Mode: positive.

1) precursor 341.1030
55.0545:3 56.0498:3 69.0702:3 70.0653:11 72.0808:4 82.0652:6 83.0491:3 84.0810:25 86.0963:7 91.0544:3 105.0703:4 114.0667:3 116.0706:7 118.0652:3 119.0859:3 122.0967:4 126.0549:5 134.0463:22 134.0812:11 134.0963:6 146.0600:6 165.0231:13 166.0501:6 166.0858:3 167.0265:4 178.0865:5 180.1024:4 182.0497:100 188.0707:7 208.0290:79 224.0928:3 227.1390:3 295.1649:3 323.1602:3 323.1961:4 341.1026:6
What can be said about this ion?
Low-mass fragments fit 134.0963 C9H12N+, 134.0812 C5H12NO3+, 134.0463 C5H4N5+, 116.0706 C5H10NO2+, 86.0963 C5H12N+, 84.0810 C5H10N+, 82.0652 C5H8N+, 70.0653 C4H8N+. Formula candidates: C12H17N6O4S+ (97% of fragment height). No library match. It comes off at 243 s.

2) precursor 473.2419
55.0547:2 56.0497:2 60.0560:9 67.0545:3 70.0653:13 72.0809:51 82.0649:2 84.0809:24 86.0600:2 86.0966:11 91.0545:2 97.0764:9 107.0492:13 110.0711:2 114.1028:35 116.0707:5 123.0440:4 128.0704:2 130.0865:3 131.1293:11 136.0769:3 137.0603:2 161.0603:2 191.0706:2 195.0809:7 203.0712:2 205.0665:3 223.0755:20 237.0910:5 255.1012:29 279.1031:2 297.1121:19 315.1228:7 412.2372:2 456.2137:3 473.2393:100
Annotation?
C24H33N4O6+; most likely C24H32N4O6 as [M+H]+. No structure assigned. This scan alone may not settle the call. It comes off at 240 s.
Peak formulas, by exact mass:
  473.2393 = C24H33N4O6+ precursor
  456.2137 = C24H30N3O6+ loss of NH3
  315.1228 = C18H19O5+
  297.1121 = C18H17O4+
  279.1031 = C18H15O3+
  255.1012 = C16H15O3+
  237.0910 = C16H13O2+
  223.0755 = C15H11O2+
  203.0712 = C12H11O3+
  195.0809 = C14H11O+
  191.0706 = C11H11O3+
  161.0603 = C10H9O2+
  137.0603 = C8H9O2+
  131.1293 = C5H15N4+
  130.0865 = C6H12NO2+
  128.0704 = C6H10NO2+
  123.0440 = C7H7O2+
  116.0707 = C5H10NO2+
  114.1028 = C5H12N3+
  110.0711 = C5H8N3+
  107.0492 = C7H7O+
  97.0764 = C5H9N2+
  91.0545 = C7H7+
  86.0966 = C5H12N+
  86.0600 = C4H8NO+
  84.0809 = C5H10N+
  82.0649 = C5H8N+
  72.0809 = C4H10N+
  70.0653 = C4H8N+
  67.0545 = C5H7+
  56.0497 = C3H6N+
  55.0547 = C4H7+

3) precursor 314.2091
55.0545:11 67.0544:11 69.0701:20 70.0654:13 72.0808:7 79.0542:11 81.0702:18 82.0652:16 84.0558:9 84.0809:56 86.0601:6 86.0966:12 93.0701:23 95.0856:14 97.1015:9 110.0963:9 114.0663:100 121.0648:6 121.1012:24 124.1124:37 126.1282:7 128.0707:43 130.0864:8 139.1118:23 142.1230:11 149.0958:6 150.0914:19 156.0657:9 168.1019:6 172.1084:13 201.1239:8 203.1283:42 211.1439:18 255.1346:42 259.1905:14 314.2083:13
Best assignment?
Best ion formula, uncertain: C15H28N3O4+. This scan alone may not settle the call. It comes off at 243 s.
Possible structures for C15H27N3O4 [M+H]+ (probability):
  CC(C)=CCCC(C(=O)O)C1CN(CC(O)CCO)C(=N)N1, p=0.28
  not listed, p=0.72
Peak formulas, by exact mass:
  314.2083 = C15H28N3O4+ precursor
  259.1905 = C14H27O4+ loss of CHN3
  255.1346 = C12H19N2O4+ loss of C3H9N
  211.1439 = C11H19N2O2+
  203.1283 = C10H19O4+
  201.1239 = C9H17N2O3+
  172.1084 = C7H14N3O2+
  168.1019 = C9H14NO2+
  156.0657 = C7H10NO3+
  150.0914 = C9H12NO+
  149.0958 = C10H13O+
  142.1230 = C8H16NO+
  139.1118 = C9H15O+
  130.0864 = C6H12NO2+
  128.0707 = C6H10NO2+
  126.1282 = C8H16N+
  124.1124 = C8H14N+
  121.1012 = C9H13+
  121.0648 = C8H9O+
  114.0663 = C4H8N3O+
  110.0963 = C7H12N+
  97.1015 = C7H13+
  95.0856 = C7H11+
  93.0701 = C7H9+
  86.0966 = C5H12N+
  86.0601 = C4H8NO+
  84.0809 = C5H10N+
  84.0558 = C3H6N3+
  82.0652 = C5H8N+
  81.0702 = C6H9+
  79.0542 = C6H7+
  72.0808 = C4H10N+
  70.0654 = C4H8N+
  69.0701 = C5H9+
  67.0544 = C5H7+
  55.0545 = C4H7+

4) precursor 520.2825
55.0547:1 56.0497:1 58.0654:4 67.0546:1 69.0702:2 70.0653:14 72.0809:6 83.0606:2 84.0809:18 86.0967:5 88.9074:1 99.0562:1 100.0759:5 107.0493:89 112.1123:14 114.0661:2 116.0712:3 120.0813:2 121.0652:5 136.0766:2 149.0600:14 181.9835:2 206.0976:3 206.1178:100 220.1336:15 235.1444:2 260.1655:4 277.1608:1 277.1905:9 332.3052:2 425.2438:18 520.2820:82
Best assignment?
Low-mass fragments fit 121.0652 C8H9O+, 112.1123 C7H14N+, 107.0493 C7H7O+, 100.0759 C5H10NO+, 86.0967 C5H12N+, 84.0809 C5H10N+, 72.0809 C4H10N+, 70.0653 C4H8N+. No confident formula. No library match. It comes off at 241 s.

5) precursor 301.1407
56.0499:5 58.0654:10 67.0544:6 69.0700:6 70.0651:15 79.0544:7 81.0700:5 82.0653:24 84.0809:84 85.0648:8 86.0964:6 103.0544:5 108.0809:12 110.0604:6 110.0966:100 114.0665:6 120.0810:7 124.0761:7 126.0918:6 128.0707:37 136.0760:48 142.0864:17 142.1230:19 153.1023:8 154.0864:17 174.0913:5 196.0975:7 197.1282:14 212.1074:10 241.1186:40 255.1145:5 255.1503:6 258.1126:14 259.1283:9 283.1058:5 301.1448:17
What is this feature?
Neutral losses: C2H4O2 to 241.1186. Low-mass fragments fit 154.0864 C8H12NO2+, 153.1023 C8H13N2O+, 142.1230 C8H16NO+, 142.0864 C7H12NO2+, 136.0760 C8H10NO+, 128.0707 C6H10NO2+, 126.0918 C7H12NO+, 124.0761 C7H10NO+, 120.0810 C8H10N+, 114.0665 C4H8N3O+, 110.0966 C7H12N+, 110.0604 C6H8NO+, 108.0809 C7H10N+, 103.0544 C8H7+, 86.0964 C5H12N+, 85.0648 C5H9O+, 84.0809 C5H10N+, 82.0653 C5H8N+, 81.0700 C6H9+, 79.0544 C6H7+, 70.0651 C4H8N+, 69.0700 C5H9+, 67.0544 C5H7+, 58.0654 C3H8N+, 56.0499 C3H6N+. Formula candidates: C13H21N2O6+ (92% of fragment height). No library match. It comes off at 241 s.

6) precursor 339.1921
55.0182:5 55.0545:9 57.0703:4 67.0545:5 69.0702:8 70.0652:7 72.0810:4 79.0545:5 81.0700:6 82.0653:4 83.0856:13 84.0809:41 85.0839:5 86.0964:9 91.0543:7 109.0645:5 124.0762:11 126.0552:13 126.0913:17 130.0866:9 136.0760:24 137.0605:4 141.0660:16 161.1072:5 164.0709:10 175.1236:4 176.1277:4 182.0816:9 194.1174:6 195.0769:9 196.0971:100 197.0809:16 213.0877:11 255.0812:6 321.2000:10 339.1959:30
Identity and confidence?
Best ion formula, uncertain: C17H27N2O5+. It comes off at 242 s.
Peak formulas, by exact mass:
  339.1959 = C17H27N2O5+ precursor
  213.0877 = C9H13N2O4+
  197.0809 = C10H13O4+
  196.0971 = C10H14NO3+
  195.0769 = C9H11N2O3+
  194.1174 = C11H16NO2+
  182.0816 = C9H12NO3+
  175.1236 = C11H15N2+
  164.0709 = C9H10NO2+
  161.1072 = C10H13N2+
  141.0660 = C6H9N2O2+
  136.0760 = C8H10NO+
  130.0866 = C6H12NO2+
  126.0913 = C7H12NO+
  126.0552 = C6H8NO2+
  124.0762 = C7H10NO+
  109.0645 = C7H9O+
  91.0543 = C7H7+
  86.0964 = C5H12N+
  84.0809 = C5H10N+
  83.0856 = C6H11+
  81.0700 = C6H9+
  79.0545 = C6H7+
  72.0810 = C4H10N+
  70.0652 = C4H8N+
  69.0702 = C5H9+
  67.0545 = C5H7+
  55.0545 = C4H7+
  55.0182 = C3H3O+

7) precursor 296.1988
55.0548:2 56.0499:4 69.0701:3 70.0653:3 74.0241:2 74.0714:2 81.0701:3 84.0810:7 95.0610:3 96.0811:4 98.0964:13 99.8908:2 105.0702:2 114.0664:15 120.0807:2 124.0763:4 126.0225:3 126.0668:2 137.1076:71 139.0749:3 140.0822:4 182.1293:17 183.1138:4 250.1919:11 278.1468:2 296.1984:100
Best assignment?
C15H26N3O3+; most likely C15H25N3O3 as [M+H]+. No structure assigned. It comes off at 241 s.
Peak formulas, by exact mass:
  296.1984 = C15H26N3O3+ precursor
  250.1919 = C14H24N3O+ loss of CH2O2
  183.1138 = C9H15N2O2+
  182.1293 = C9H16N3O+
  140.0822 = C6H10N3O+
  139.0749 = C8H11O2+
  137.1076 = C8H13N2+
  124.0763 = C7H10NO+
  114.0664 = C4H8N3O+
  98.0964 = C6H12N+
  96.0811 = C6H10N+
  95.0610 = C5H7N2+
  84.0810 = C5H10N+
  81.0701 = C6H9+
  70.0653 = C4H8N+
  69.0701 = C5H9+
  56.0499 = C3H6N+

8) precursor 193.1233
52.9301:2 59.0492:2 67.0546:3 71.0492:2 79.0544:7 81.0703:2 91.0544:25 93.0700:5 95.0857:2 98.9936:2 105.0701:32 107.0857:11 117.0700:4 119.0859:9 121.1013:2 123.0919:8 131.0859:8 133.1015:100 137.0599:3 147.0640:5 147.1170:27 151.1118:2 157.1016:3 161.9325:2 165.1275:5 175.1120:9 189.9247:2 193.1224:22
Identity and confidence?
[M+H-H2O]+ of C12H18O3, probably Jasmonic acid, CCC=CCC1C(=O)CCC1CC(=O)O. It comes off at 241 s.
Possible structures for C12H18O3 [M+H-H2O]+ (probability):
  Jasmonic acid, CCC=CCC1C(=O)CCC1CC(=O)O, p=0.76
  not listed, p=0.24
Peak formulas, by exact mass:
  193.1224 = C12H17O2+ precursor
  175.1120 = C12H15O+ loss of H2O
  165.1275 = C11H17O+ loss of CO
  147.1170 = C11H15+ loss of CH2O2
  133.1015 = C10H13+ loss of C2H4O2
  131.0859 = C10H11+ loss of C2H6O2
  119.0859 = C9H11+ loss of C3H6O2
  117.0700 = C9H9+ loss of C3H8O2
  107.0857 = C8H11+ loss of C4H6O2
  105.0701 = C8H9+ loss of C4H8O2
  93.0700 = C7H9+
  91.0544 = C7H7+
  79.0544 = C6H7+

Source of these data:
Species: Mus musculus
Acquired on: Q Exactive
Sample: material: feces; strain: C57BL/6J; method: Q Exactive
Dataset: Hyperglycemic Gut Antibiotic Resilience
Keywords: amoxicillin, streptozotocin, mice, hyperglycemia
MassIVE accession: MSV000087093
